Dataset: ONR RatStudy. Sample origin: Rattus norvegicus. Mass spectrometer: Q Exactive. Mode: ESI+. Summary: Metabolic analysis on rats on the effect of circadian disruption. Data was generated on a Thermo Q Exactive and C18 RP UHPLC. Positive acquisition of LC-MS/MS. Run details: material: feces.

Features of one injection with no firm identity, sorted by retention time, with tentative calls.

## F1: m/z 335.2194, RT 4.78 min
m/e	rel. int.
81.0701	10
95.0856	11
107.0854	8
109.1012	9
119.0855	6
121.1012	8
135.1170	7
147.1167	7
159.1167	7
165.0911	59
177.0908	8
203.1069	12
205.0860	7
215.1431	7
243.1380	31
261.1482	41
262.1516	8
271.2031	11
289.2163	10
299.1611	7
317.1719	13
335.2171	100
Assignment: Precursor loses CH2O2 + H2O to 271.2031. Ranked ion formulas (unconfirmed): C20H31O4+ (74% of fragment height). If right, neutral C20H30O4, [M+H]+. Assuming C20H31O4+: fragment formulas: 289.2163 C19H29O2+, 261.1482 C16H21O3+, 215.1431 C15H19O+, 205.0860 C12H13O3+, 203.1069 C13H15O2+, 177.0908 C11H13O2+, 165.0911 C10H13O2+, 159.1167 C12H15+, 147.1167 C11H15+, 135.1170 C10H15+, 121.1012 C9H13+, 119.0855 C9H11+, 109.1012 C8H13+, 107.0854 C8H11+, 95.0856 C7H11+, 81.0701 C6H9+.

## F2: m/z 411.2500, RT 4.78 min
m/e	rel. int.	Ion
69.0702	40	C5H9+
81.0700	97	C6H9+
83.0858	36	C6H11+
93.0699	36	C7H9+
95.0855	100	C7H11+
107.0854	65	C8H11+
109.1014	84	C8H13+
119.0857	49	C9H11+
121.1010	58	C9H13+
133.1008	49	C10H13+
135.0807	46	C9H11O+
135.1169	35	C10H15+
145.1014	50	C11H13+
147.1171	49	C11H15+
149.1328	33	C11H17+
157.1013	40	C12H13+
159.1168	70	C12H15+
161.1326	55	C12H17+
173.1325	32	C13H17+
315.2320	66
355.2621	52
395.2937	96
Assignment: Ion formula probably C24H36NaO4+. Confidence 0.76.

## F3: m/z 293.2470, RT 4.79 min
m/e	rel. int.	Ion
67.0546	71	C5H7+
69.0702	13	C5H9+
81.0701	95	C6H9+
83.0857	9	C6H11+
93.0699	15	C7H9+
95.0856	100	C7H11+
107.0856	15	C8H11+
109.1012	48	C8H13+
121.1014	17	C9H13+
123.1168	26	C9H15+
131.0857	12	C10H11+
133.1010	10	C10H13+
135.1169	16	C10H15+
137.1326	14	C10H17+
149.0964	9	C10H13O+
149.1327	9	C11H17+
151.1118	22	C10H15O+
159.1167	10	C12H15+
163.1119	9	C11H15O+
173.1327	15
177.1277	10	C12H17O+
293.2473	17	precursor
Assignment: A weak lead: FA 18:3 methyl ester, C19H32O2, [M+H]+. Confidence 0.84.

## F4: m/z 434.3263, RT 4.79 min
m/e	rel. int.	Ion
69.0702	46	C5H9+
81.0701	72	C6H9+
93.0699	38	C7H9+
95.0855	96	C7H11+
107.0855	58	C8H11+
109.1013	78	C8H13+
119.0856	71	C9H11+
121.1012	68	C9H13+
133.1013	39	C10H13+
135.1169	47	C10H15+
145.1012	37	C11H13+
147.1169	62	C11H15+
149.0961	52	C10H13O+
159.1170	44	C12H15+
161.1326	55	C12H17+
273.2211	74	C19H29O+
287.2010	38	C19H27O2+
397.3112	100
398.3146	35
399.3279	38
415.3212	53
434.3264	79	precursor
Assignment: The ion is C26H44NO4+. Confidence 0.93.

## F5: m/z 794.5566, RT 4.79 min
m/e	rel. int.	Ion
147.1169	11	C11H15+
325.2525	47	C23H33O+
326.2558	10
335.2371	5	C24H31O+
353.2479	14	C24H33O2+
371.2584	100	C24H35O3+
372.2618	22
389.2689	69	C24H37O4+
390.2723	15
406.2955	14	C24H40NO4+
Assignment: Tentatively 3,12-Diketocholanic acid, CC(CCC(=O)O)C1CCC2C3CCC4CC(=O)CCC4(C)C3CC(=O)C12C (C24H36O4, [2M+NH4]+). Likely class: Steroids and steroid derivatives. Another ion of the same compound would help confirm this. Confidence 0.59.

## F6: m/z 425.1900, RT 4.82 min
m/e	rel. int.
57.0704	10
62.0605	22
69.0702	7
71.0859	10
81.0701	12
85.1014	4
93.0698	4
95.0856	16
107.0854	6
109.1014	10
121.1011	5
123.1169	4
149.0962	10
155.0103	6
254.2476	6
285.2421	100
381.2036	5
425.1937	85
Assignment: Ion formula probably C20H29N2O8+. The call may need more than this one scan.

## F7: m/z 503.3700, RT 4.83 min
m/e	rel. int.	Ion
67.0546	5	C5H7+
69.0703	4	C5H9+
72.0811	18
81.0702	10	C6H9+
87.0554	5
88.0757	7
89.1075	23
93.0700	5	C7H9+
95.0856	9	C7H11+
101.0713	4
107.0856	7	C8H11+
109.1014	9	C8H13+
119.0855	15	C9H11+
121.1014	9	C9H13+
133.1012	5	C10H13+
135.0804	6	C9H11O+
145.1015	4	C11H13+
159.1170	4	C12H15+
187.1117	8	C13H15O+
293.2113	5	C18H29O3+
315.1965	4	C20H27O3+
503.3721	100	precursor
Assignment: Ion formula probably C31H51O5+. A better scan would help confirm this. Confidence 0.87.

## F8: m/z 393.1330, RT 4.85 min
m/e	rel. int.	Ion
95.0856	4	C7H11+
107.0492	22	C7H7O+
147.0441	7	C9H7O2+
167.0339	10	C8H7O4+
179.0339	91	C9H7O4+
180.0373	8
197.0445	59	C9H9O5+
198.0476	6
205.0497	7	C11H9O4+
287.0910	72	C16H15O5+
288.0944	13
299.0908	100	C17H15O5+
300.0942	19
Assignment: [M+H]+ of C23H20O6; a weak lead is methylphelligrin A, COc1cc2c(c(O)c1Cc1ccccc1O)C(=O)CC(c1ccc(O)cc1)O2 or something close to it. Likely class: Diarylheptanoids. Confidence 0.52.
Possible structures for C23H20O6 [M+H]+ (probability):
0.17 COc1cc(O)c(Cc2ccccc2O)c(O)c1C(=O)C=Cc1ccc(O)cc1
0.14 methylphelligrin A, COc1cc2c(c(O)c1Cc1ccccc1O)C(=O)CC(c1ccc(O)cc1)O2
0.11 Methylphelligrin B, COc1cc(O)c2c(c1Cc1ccccc1O)OC(c1ccc(O)cc1)CC2=O
0.10 COc1cc(O)c(Cc2ccccc2O)c2c1C(=O)CC(c1ccc(O)cc1)O2 (in silico)
0.48 something else

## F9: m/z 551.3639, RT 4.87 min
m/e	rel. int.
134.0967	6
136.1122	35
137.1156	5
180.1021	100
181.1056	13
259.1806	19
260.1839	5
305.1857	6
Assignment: By mass alone: 136.1122 C9H14N+, 134.0967 C9H12N+.

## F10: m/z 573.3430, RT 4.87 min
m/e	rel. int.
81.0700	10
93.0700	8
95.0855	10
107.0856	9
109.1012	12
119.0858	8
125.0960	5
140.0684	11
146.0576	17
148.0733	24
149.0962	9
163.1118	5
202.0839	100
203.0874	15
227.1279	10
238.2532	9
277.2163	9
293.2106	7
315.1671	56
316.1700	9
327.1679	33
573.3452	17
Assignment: By mass alone: 119.0858 C9H11+, 109.1012 C8H13+, 107.0856 C8H11+, 95.0855 C7H11+, 93.0700 C7H9+, 81.0700 C6H9+.

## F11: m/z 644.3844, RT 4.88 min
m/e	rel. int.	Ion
57.0704	13	C4H9+
67.0546	5	C5H7+
69.0704	4	C5H9+
71.0858	14	C5H11+
81.0701	12	C6H9+
83.0856	4	C6H11+
85.0285	20	C4H5O2+
85.1014	7	C6H13+
95.0856	16	C7H11+
97.0284	6	C5H5O2+
97.1013	5	C7H13+
109.1012	9	C8H13+
111.1170	4	C8H15+
123.1168	5	C9H15+
127.0389	10	C6H7O3+
145.0496	11	C6H9O4+
211.2057	23	C14H27O+
229.2165	4	C14H29O2+
285.2421	100	C17H33O3+
286.2455	17
303.2525	30	C17H35O4+
Assignment: Ion formula probably C29H58NO14+.

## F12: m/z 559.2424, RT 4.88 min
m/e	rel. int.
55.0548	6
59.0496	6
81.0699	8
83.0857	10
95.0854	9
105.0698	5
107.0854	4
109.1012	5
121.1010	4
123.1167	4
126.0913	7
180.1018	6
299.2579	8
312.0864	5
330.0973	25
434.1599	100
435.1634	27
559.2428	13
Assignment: By mass alone: 95.0854 C7H11+, 83.0857 C6H11+, 81.0699 C6H9+, 59.0496 C3H7O+, 55.0548 C4H7+.

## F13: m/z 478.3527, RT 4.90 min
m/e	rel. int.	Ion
69.0703	26	C5H9+
81.0702	39	C6H9+
93.0700	23	C7H9+
95.0856	46	C7H11+
107.0855	35	C8H11+
109.1013	55	C8H13+
121.1012	29	C9H13+
123.1170	27	C9H15+
133.1012	21	C10H13+
135.1167	22	C10H15+
145.1013	26	C11H13+
147.1166	20	C11H15+
149.0963	100	C10H13O+
159.1171	20	C12H15+
165.0911	41	C10H13O2+
251.1796	18	C19H23+
285.1856	19
407.2949	46	C28H39O2+
425.3055	62	C28H41O3+
426.3100	21
441.3404	32
443.3164	19	C28H43O4+
Assignment: Ion formula probably C28H48NO5+. Another ion of the same compound would help confirm this. Confidence 0.77.

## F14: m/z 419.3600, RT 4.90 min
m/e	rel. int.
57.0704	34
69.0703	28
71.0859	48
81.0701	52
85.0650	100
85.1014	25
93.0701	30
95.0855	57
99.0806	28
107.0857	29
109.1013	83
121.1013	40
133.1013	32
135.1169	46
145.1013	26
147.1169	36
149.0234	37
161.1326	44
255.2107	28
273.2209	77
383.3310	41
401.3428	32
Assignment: By mass alone: 161.1326 C12H17+, 147.1169 C11H15+, 145.1013 C11H13+, 135.1169 C10H15+, 133.1013 C10H13+, 121.1013 C9H13+, 109.1013 C8H13+, 107.0857 C8H11+, 95.0855 C7H11+, 93.0701 C7H9+, 85.1014 C6H13+, 81.0701 C6H9+, 71.0859 C5H11+, 69.0703 C5H9+, 57.0704 C4H9+.

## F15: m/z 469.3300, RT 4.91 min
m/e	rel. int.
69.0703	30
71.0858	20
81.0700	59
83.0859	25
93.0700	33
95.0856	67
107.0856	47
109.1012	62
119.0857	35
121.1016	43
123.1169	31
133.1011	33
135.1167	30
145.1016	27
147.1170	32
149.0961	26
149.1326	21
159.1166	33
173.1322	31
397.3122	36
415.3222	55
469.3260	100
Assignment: By mass alone: 173.1322 C13H17+, 159.1166 C12H15+, 149.1326 C11H17+, 147.1170 C11H15+, 145.1016 C11H13+, 135.1167 C10H15+, 133.1011 C10H13+, 123.1169 C9H15+, 121.1016 C9H13+, 119.0857 C9H11+, 109.1012 C8H13+, 107.0856 C8H11+, 95.0856 C7H11+, 93.0700 C7H9+, 83.0859 C6H11+, 81.0700 C6H9+, 71.0858 C5H11+, 69.0703 C5H9+.

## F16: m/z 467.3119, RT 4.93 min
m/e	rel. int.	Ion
69.0704	17	C5H9+
81.0702	35	C6H9+
93.0701	18	C7H9+
95.0856	35	C7H11+
107.0856	26	C8H11+
109.1013	43	C8H13+
121.1013	27	C9H13+
123.1170	18	C9H15+
135.0805	18	C9H11O+
135.1169	18	C10H15+
145.1011	17	C11H13+
147.1166	23	C11H15+
159.1174	23	C12H15+
161.1327	18	C12H17+
395.2948	62
396.2987	21
397.3137	18
413.3055	52
414.3094	23
415.3252	25
431.3185	20	C27H43O4+
467.3152	100	precursor
Assignment: Ion formula probably C28H44NaO4+. A better scan would help confirm this. Confidence 0.69.

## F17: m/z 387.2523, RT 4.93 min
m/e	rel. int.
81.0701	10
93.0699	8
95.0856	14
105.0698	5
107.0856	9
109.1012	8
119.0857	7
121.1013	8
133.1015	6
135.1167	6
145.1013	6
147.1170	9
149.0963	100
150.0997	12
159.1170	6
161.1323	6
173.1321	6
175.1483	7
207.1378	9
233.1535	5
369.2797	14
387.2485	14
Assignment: Ranked ion formulas (unconfirmed): C24H35O4+ (89% of fragment height). Assuming C24H35O4+: peaks explained: 233.1535 C15H21O2+, 207.1378 C13H19O2+, 175.1483 C13H19+, 173.1321 C13H17+, 161.1323 C12H17+, 159.1170 C12H15+, 149.0963 C10H13O+, 147.1170 C11H15+, 145.1013 C11H13+, 135.1167 C10H15+, 133.1015 C10H13+, 121.1013 C9H13+, 119.0857 C9H11+, 109.1012 C8H13+, 107.0856 C8H11+, 105.0698 C8H9+, 95.0856 C7H11+, 93.0699 C7H9+, 81.0701 C6H9+.

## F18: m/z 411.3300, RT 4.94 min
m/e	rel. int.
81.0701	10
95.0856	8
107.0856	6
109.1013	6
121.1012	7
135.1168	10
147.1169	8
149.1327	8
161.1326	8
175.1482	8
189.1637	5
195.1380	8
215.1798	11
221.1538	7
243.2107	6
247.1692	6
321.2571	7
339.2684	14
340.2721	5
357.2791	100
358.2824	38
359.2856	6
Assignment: [M+NH4]+ of C24H40O4; a weak lead is Deoxycholic acid, CC(CCC(=O)O)C1CCC2C3CCC4CC(O)CCC4(C)C3CC(O)C12C or something close to it. The selected precursor is its M+1 isotope peak. Confidence 0.55.

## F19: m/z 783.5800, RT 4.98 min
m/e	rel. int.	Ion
81.0700	5	C6H9+
95.0856	6	C7H11+
121.1012	5	C9H13+
135.1168	7	C10H15+
147.1170	6	C11H15+
149.1327	5	C11H17+
161.1325	6	C12H17+
175.1483	6	C13H19+
195.1381	7	C12H19O2+
215.1798	8	C16H23+
221.1538	7	C14H21O2+
247.1689	5	C16H23O2+
321.2574	6	C24H33+
337.2527	16	C24H33O+
338.2560	8
339.2687	14	C24H35O+
355.2635	40	C24H35O2+
356.2667	20
357.2790	100	C24H37O2+
358.2824	23
373.2742	19	C24H37O3+
374.2776	7
Assignment: [M+H]+ of C48H78O8; a weak lead is CC(CCC(=O)O)C1CCC2C3C(O)CC4CC(OC(=O)CCC(C)C5CCC6C7C(O)CC8CC(O)CCC8(C)C7CC(O)C56C)CCC4(C)C3CCC12C or something close to it. Confidence 0.51.
Possible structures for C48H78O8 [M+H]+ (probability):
0.38 CC(CCC(=O)O)C1CCC2C3C(O)CC4CC(OC(=O)CCC(C)C5CCC6C7C(O)CC8CC(O)CCC8(C)C7CC(O)C56C)CCC4(C)C3CCC12C
0.10 CC(CCC(=O)OC1CCC2(C)C(C1)CC(O)C1C2CC(O)C2(C)C(C(C)CCC(=O)O)CCC12)C1CCC2C3CCC4CC(O)CCC4(C)C3CC(O)C12C
0.07 CC(CCC(=O)OC1CCC2(C)C(C1)CC(O)C1C2CC(O)C2(C)C(C(C)CCC(=O)O)CCC12)C1CCC2C3C(O)CC4CC(O)CCC4(C)C3CCC12C
0.45 something else

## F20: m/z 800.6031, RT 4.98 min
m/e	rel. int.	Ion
213.1641	5	C16H21+
319.2423	6	C24H31+
337.2525	31	C24H33O+
338.2554	16	C16H36NO6+
355.2635	100	C24H35O2+
356.2668	49
357.2776	19	C24H37O2+
373.2740	65	C24H37O3+
374.2775	30
375.2832	5
408.3112	73	C24H42NO4+
409.3143	37	C21H45O7+
410.3191	5
Assignment: Ion formula probably C48H82NO8+. Another ion of the same compound would help confirm this. Confidence 0.79.

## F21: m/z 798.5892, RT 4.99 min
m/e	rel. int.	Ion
213.1635	6	C16H21+
319.2426	7	C24H31+
337.2523	32	C24H33O+
338.2564	8
355.2635	100	C24H35O2+
356.2668	24
373.2741	61	C24H37O3+
374.2778	12
408.3112	67	C24H42NO4+
409.3149	16
Assignment: [2M+NH4]+ of C24H38O4; a weak lead is 7alpha-hydroxy-3-oxo-5beta-cholan-24-oate, CC(CCC(=O)O)C1CCC2C3C(O)CC4CC(=O)CCC4(C)C3CCC12C or something close to it. Likely class: Steroids and steroid derivatives. Another ion of the same compound would help confirm this. Confidence 0.64.

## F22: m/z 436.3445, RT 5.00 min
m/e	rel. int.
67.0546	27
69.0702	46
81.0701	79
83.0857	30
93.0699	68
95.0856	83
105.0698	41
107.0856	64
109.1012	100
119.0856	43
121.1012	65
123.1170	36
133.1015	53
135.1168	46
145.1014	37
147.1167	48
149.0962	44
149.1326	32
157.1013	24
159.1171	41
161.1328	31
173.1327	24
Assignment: By mass alone: 173.1327 C13H17+, 161.1328 C12H17+, 159.1171 C12H15+, 157.1013 C12H13+, 149.1326 C11H17+, 147.1167 C11H15+, 145.1014 C11H13+, 135.1168 C10H15+, 133.1015 C10H13+, 123.1170 C9H15+, 121.1012 C9H13+, 119.0856 C9H11+, 109.1012 C8H13+, 107.0856 C8H11+, 105.0698 C8H9+, 95.0856 C7H11+, 93.0699 C7H9+, 83.0857 C6H11+, 81.0701 C6H9+, 69.0702 C5H9+, 67.0546 C5H7+. Ranked ion formulas (unconfirmed): C26H46NO4+ (100% of fragment height).
